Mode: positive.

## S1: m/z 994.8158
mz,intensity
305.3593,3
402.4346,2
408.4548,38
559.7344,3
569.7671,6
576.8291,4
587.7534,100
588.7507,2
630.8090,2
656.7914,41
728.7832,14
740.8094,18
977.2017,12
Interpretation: Best ion formula, uncertain: C59H113NO8P+. A better scan would help confirm this. Retention time: 67.6 min.

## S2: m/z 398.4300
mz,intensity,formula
282.3151,3,
300.3254,69,C19H42NO+ (C7H14 lost)
310.3462,3,
328.3566,100,C21H46NO+ (C5H10 lost)
398.4345,12,precursor
Interpretation: Best ion formula, uncertain: C26H56NO+. (p = 0.77). Retention time: 67.6 min.

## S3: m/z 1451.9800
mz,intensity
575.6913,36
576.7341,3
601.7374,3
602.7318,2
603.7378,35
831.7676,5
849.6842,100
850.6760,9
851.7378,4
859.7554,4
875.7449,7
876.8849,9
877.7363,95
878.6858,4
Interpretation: Best ion formula, uncertain: C79H146NaO17P2+. A better scan would help confirm this. Much of the strong signal is not assigned to this ion. Retention time: 67.6 min.

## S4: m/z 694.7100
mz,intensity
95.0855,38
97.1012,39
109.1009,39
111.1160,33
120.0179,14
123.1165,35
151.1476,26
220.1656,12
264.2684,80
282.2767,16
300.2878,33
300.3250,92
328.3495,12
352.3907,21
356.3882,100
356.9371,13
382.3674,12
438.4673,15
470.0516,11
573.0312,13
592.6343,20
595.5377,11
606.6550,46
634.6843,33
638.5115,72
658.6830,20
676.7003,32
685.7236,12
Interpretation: Mass differences fit H2O to 676.7003. Low-mass fragments fit 151.1476 C11H19+, 123.1165 C9H15+, 111.1160 C8H15+, 109.1009 C8H13+, 97.1012 C7H13+, 95.0855 C7H11+. Retention time: 67.6 min.

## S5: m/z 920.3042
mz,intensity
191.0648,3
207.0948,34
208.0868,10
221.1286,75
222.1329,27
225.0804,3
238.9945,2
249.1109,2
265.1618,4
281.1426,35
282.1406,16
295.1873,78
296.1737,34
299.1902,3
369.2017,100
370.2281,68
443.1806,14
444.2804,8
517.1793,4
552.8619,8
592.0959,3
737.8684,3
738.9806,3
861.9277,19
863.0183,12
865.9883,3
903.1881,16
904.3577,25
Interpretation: Best ion formula, uncertain: C39H54NO24+. A better scan would help confirm this. Much of the strong signal is not assigned to this ion. Retention time: 67.6 min.

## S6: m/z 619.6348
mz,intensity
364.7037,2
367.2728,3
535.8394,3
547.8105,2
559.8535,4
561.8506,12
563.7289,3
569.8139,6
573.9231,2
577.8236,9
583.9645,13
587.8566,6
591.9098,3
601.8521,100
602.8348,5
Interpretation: Ion formula C42H83O2+; adduct and structure open. A better scan would help confirm this. Retention time: 67.7 min.

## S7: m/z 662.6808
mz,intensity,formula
95.0853,77,C7H11+
97.0641,10,C6H9O+
97.1010,50,C7H13+
107.0854,11,C8H11+
109.1009,72,C8H13+
110.1037,9,
111.1165,31,C8H15+
121.1010,18,C9H13+
123.1164,46,C9H15+
125.0952,11,C8H13O+
125.1317,11,C9H17+
137.1310,18,C10H17+
149.1318,13,C11H17+
151.1482,11,C11H19+
266.2830,20,C18H36N+
284.2961,12,C18H38NO+
294.3147,44,C20H40N+
312.3250,54,C20H42NO+
340.3563,22,C22H46NO+
350.3774,12,C24H48N+
352.3951,15,C24H50N+
354.3730,9,C23H48NO+
368.3876,100,C24H50NO+
396.4195,16,C26H54NO+
606.5374,47,
620.6705,21,C42H86NO+ (C2H2O lost)
634.6860,27,C43H88NO+ (CO lost)
644.6659,59,C44H86NO+ (H2O lost)
Interpretation: C44H88NO2+; most likely C44H89NO3 as [M+H-H2O]+. No structure assigned. Likely class: Sphingolipids. (p = 0.87). Retention time: 67.8 min.

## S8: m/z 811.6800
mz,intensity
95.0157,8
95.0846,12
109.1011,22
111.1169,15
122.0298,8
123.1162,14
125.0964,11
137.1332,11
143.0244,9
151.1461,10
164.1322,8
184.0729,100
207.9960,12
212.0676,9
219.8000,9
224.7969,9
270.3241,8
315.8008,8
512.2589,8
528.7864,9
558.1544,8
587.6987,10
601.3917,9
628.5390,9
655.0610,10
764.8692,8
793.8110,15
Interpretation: Low-mass fragments fit 137.1332 C10H17+, 125.0964 C8H13O+, 123.1162 C9H15+, 111.1169 C8H15+, 109.1011 C8H13+. Retention time: 67.8 min.

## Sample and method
Organism: Homo sapiens
MS platform: LTQ Orbitrap Velos
Study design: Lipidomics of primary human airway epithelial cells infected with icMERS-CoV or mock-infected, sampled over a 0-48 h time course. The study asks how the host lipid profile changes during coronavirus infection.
Time: 0 h
Treatment: mock infection
Material: primary human airway epithelial cells
Method: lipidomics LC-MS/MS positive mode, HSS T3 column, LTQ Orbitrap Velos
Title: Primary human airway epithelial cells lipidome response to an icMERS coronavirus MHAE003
